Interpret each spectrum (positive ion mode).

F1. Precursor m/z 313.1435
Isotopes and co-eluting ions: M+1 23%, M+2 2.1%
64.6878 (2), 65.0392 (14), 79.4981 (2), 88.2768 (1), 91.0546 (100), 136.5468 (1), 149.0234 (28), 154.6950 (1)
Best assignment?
[M+H]+ of C19H20O4; probably Benzyl butyl phthalate, CCCCOC(=O)c1ccccc1C(=O)OCc1ccccc1 or a near isomer. Class: Benzene and substituted derivatives. Eluted at 130 s. CE 57.
Candidates for C19H20O4 [M+H]+, with the chance of each: 0.85 Benzyl butyl phthalate, CCCCOC(=O)c1ccccc1C(=O)OCc1ccccc1; 0.15 something else
Fragment ions: 149.0234: C8H5O3+ (loss of C11H16O); 91.0546: C7H7+; 65.0392: C5H5+

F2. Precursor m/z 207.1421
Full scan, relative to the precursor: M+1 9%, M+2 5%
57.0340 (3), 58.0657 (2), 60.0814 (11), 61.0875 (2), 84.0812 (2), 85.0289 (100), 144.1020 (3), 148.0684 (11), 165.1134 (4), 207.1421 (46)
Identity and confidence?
Losses from the precursor: C3H9N to 148.0684. Formula: undetermined. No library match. Eluted at 143 s. CE 57.

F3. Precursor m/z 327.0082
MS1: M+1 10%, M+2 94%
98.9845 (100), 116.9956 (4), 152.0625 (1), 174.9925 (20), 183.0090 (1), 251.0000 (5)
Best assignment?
Ion formula probably C9H19Cl3O4P+. Class: Organic phosphoric acids and derivatives. Eluted at 127 s. CE 57.
Candidates for C9H18Cl3O4P [M+H]+, with the chance of each: 0.30 Tris(1-chloro-2-propyl)phosphate, CC(CCl)OP(=O)(OC(C)CCl)OC(C)CCl; 0.04 Tris(2-chloropropyl) phosphate, CC(Cl)COP(=O)(OCC(C)Cl)OCC(C)Cl; 0.66 something else
Fragment ions: 251.0000: C6H14Cl2O4P+ (loss of C3H5Cl)

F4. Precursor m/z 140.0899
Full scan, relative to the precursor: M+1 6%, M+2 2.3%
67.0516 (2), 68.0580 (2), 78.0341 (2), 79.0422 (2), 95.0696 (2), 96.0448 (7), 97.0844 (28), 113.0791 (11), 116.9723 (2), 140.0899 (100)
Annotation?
Losses from the precursor: HCN to 113.0791, HNCO to 97.0844. Formula: undetermined. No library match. Eluted at 129 s. CE 57.

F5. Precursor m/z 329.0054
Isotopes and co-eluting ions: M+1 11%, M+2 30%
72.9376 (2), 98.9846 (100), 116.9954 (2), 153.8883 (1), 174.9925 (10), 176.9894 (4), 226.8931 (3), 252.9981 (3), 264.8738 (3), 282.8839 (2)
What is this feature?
Ion formula probably C9H19Cl3O4P+. The selected precursor is its M+2 isotope peak. Eluted at 118 s. CE 57.

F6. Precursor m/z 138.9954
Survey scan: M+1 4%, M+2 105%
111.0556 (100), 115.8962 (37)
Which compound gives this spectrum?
Reads as inorganic or metal-containing ion. This scan alone may not settle the call. Eluted at 122 s. CE 57.

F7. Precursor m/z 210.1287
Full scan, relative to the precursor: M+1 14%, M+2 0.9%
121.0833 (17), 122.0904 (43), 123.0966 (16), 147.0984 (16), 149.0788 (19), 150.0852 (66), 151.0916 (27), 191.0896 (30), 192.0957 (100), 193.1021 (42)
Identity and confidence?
Losses from the precursor: NH3 to 193.1021. Formula: undetermined. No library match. Eluted at 137 s. CE 57.

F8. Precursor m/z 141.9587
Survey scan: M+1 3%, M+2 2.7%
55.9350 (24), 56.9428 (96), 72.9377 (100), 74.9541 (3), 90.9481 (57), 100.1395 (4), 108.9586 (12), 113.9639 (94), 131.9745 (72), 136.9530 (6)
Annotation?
Reads as inorganic or metal-containing ion. Eluted at 119 s. CE 57.

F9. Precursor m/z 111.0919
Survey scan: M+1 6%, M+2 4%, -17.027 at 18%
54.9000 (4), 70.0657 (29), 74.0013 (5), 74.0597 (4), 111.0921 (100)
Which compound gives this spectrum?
Ion formula probably C6H11N2+. Eluted at 114 s. CE 57.
Fragment ions: 111.0921: precursor; 70.0657: C4H8N+ (loss of C2H3N)

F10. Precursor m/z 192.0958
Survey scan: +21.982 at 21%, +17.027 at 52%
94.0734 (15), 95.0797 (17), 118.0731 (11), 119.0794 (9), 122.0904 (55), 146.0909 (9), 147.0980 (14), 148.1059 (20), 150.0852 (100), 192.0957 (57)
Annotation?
Losses from the precursor: C2H2O to 150.0852, CO2 to 148.1059. Formula: undetermined. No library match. Eluted at 137 s. CE 57.

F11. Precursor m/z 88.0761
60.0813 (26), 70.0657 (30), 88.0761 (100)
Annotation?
Likely formula C4H9NO ([M+H]+, ion C4H10NO+). The spectrum may be mixed. Eluted at 110 s. CE 57.
Candidates for C4H9NO [M+H]+, with the chance of each: 0.11 Isobutyramide, CC(C)C(N)=O; 0.04 Butyramide, CCCC(N)=O; 0.85 something else
Fragment ions: 88.0761: precursor; 70.0657: C4H8N+ (loss of H2O); 60.0813: C3H10N+ (loss of CO)

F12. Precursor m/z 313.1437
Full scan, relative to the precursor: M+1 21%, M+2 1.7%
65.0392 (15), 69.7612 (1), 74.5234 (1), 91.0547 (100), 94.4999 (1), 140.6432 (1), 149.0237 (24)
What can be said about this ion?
[M+H]+ of C19H20O4; probably Benzyl butyl phthalate, CCCCOC(=O)c1ccccc1C(=O)OCc1ccccc1 or a near isomer. Class: Benzene and substituted derivatives. Eluted at 143 s. CE 57.
Candidates for C19H20O4 [M+H]+, with the chance of each: 0.85 Benzyl butyl phthalate, CCCCOC(=O)c1ccccc1C(=O)OCc1ccccc1; 0.15 something else
Fragment ions: 149.0237: C8H5O3+ (loss of C11H16O); 91.0547: C7H7+; 65.0392: C5H5+

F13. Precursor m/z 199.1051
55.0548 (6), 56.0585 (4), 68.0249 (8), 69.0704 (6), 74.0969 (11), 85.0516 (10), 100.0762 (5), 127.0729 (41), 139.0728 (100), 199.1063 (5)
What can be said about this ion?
Ion formula probably C5H11N8O+. The spectrum may be mixed. Eluted at 135 s. CE 57.
Candidates for C5H10N8O [M+H]+, with the chance of each: 0.16 NC(=O)NCNc1nc(N)nc(N)n1 (in silico); 0.84 something else

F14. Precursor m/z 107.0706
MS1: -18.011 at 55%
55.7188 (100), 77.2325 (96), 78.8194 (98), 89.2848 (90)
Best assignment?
Ion formula probably C4H11O3+. Possibly formed in the source. Much of the strong signal is not assigned to this ion. Eluted at 109 s. CE 57.

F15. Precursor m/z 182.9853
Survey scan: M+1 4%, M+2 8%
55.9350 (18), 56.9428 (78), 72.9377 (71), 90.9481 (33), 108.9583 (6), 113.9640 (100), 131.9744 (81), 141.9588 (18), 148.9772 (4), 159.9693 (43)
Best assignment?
Reads as inorganic or metal-containing ion. Eluted at 118 s. CE 57.

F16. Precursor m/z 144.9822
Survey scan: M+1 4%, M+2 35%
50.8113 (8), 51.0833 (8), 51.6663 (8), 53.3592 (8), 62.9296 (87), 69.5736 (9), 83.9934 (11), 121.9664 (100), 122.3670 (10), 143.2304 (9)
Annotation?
Reads as inorganic or metal-containing ion. This scan alone may not settle the call. Eluted at 132 s. CE 57.

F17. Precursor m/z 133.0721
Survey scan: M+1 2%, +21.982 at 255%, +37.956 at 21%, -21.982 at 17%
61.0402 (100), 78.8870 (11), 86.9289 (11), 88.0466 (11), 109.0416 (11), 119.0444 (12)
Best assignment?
Likely formula C3H8N4O2 ([M+H]+, ion C3H9N4O2+). Eluted at 116 s. CE 57.
Candidates for C3H8N4O2 [M+H]+, with the chance of each: 0.14 methylenediurea, NC(=O)NCNC(N)=O; 0.08 N-[2-[formyl(methyl)amino]hydrazinyl]formamide, CN(C=O)NNNC=O; 0.05 CN(CCNN=O)N=O (in silico); 0.73 something else

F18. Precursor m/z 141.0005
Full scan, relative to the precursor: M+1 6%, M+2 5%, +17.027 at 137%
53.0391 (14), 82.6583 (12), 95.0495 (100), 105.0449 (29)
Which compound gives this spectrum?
The ion is C6H5O2S+. This scan alone may not settle the call. Much of the strong signal is not assigned to this ion. Eluted at 135 s. CE 57.

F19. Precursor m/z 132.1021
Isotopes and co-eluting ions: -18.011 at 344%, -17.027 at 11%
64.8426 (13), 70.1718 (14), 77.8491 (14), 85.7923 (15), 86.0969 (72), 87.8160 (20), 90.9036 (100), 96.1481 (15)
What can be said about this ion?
The ion is C6H14NO2+. This scan alone may not settle the call. Much of the strong signal is not assigned to this ion. Eluted at 140 s. CE 57.

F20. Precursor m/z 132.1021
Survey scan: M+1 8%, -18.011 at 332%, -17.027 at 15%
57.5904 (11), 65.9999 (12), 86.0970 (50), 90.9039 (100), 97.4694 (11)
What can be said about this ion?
Likely formula C6H13NO2 ([M+H]+, ion C6H14NO2+). Much of the strong signal is not assigned to this ion. Eluted at 145 s. CE 57.

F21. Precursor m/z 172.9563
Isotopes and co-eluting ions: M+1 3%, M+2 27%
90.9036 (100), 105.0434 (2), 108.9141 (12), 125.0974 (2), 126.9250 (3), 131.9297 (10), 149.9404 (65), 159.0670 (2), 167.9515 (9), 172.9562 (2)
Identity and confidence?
Reads as inorganic or metal-containing ion. Eluted at 129 s. CE 57.

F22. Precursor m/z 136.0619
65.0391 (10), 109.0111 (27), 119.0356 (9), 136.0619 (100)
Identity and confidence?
The ion is C5H6N5+. The spectrum may be mixed. Eluted at 132 s. CE 57.

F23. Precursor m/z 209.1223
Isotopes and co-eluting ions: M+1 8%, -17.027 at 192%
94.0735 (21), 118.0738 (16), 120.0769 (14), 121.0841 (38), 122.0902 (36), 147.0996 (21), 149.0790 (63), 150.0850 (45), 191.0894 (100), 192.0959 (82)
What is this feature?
Losses from the precursor: NH3 to 192.0959. Formula: undetermined. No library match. Eluted at 137 s. CE 57.

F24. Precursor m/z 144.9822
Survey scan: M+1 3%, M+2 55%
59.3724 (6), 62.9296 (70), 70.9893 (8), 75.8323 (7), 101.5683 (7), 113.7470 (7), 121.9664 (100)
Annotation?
Reads as inorganic or metal-containing ion. This scan alone may not settle the call. Eluted at 128 s. CE 57.

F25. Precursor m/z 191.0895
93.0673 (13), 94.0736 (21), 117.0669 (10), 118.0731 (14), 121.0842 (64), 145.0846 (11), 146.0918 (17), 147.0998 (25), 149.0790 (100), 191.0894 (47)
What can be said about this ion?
Losses from the precursor: C2H2O to 149.0790, CO2 to 147.0998, CH2O2 to 145.0846. Formula: undetermined. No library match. Eluted at 137 s. CE 57.

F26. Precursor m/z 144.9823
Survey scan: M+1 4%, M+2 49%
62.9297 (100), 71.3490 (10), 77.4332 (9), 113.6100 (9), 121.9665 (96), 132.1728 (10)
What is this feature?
Reads as inorganic or metal-containing ion. This scan alone may not settle the call. Eluted at 145 s. CE 57.

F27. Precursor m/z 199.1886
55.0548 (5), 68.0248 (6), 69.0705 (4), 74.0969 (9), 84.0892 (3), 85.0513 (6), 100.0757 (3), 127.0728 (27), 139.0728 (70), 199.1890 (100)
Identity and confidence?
Ion formula probably C12H24NO+. The selected precursor is its M+1 isotope peak. The spectrum may be mixed. Eluted at 134 s. CE 57.

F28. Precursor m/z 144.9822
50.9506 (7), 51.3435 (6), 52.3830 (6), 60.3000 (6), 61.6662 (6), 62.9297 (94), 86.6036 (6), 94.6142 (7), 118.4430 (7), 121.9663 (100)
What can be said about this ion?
Reads as inorganic or metal-containing ion. This scan alone may not settle the call. Eluted at 123 s. CE 57.

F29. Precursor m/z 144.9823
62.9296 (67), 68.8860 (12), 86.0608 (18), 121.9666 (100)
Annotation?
Reads as inorganic or metal-containing ion. Eluted at 140 s. CE 57.

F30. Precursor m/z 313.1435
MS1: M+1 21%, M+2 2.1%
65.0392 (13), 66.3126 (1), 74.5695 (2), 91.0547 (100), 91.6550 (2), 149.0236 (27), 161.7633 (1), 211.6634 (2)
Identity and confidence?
[M+H]+ of C19H20O4; probably Benzyl butyl phthalate, CCCCOC(=O)c1ccccc1C(=O)OCc1ccccc1 or a near isomer. Class: Benzene and substituted derivatives. Eluted at 121 s. CE 57.
Candidates for C19H20O4 [M+H]+, with the chance of each: 0.85 Benzyl butyl phthalate, CCCCOC(=O)c1ccccc1C(=O)OCc1ccccc1; 0.15 something else
Fragment ions: 149.0236: C8H5O3+ (loss of C11H16O); 91.0547: C7H7+; 65.0392: C5H5+

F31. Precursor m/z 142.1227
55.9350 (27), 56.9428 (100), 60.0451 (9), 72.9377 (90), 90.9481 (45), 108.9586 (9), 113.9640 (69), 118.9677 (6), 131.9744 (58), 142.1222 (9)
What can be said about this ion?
Reads as inorganic or metal-containing ion. The spectrum may be mixed. Eluted at 110 s. CE 57.

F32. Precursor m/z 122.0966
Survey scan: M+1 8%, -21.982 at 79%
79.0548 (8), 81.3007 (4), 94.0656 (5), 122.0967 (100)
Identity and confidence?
Likely formula C8H11N ([M+H]+, ion C8H12N+). This scan alone may not settle the call. Eluted at 132 s. CE 57.
Candidates for C8H11N [M+H]+, with the chance of each: 0.32 2,6-Xylidine, Cc1cccc(C)c1N; 0.08 2,3-Xylidine, Cc1cccc(N)c1C; 0.07 2,5-Xylidine, Cc1ccc(C)c(N)c1; 0.04 2,4-Dimethylaniline, Cc1ccc(N)c(C)c1; 0.49 something else
Fragment ions: 122.0967: precursor; 94.0656: C6H8N+ (loss of C2H4); 79.0548: C6H7+ (loss of C2H5N)

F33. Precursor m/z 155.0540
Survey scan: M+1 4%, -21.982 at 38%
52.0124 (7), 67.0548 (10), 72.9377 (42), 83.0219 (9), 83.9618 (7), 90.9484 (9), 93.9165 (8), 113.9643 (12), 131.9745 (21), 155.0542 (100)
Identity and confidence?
Reads as inorganic or metal-containing ion. Eluted at 116 s. CE 57.

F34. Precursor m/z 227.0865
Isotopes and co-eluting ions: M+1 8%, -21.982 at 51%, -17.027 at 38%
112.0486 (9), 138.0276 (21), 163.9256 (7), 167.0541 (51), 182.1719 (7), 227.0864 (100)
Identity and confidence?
Reads as siloxane background ion. Eluted at 142 s. CE 57.

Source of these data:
Instrument: Thermo Q Exactive HF hybrid Orbitrap
Run type: blank
Dataset: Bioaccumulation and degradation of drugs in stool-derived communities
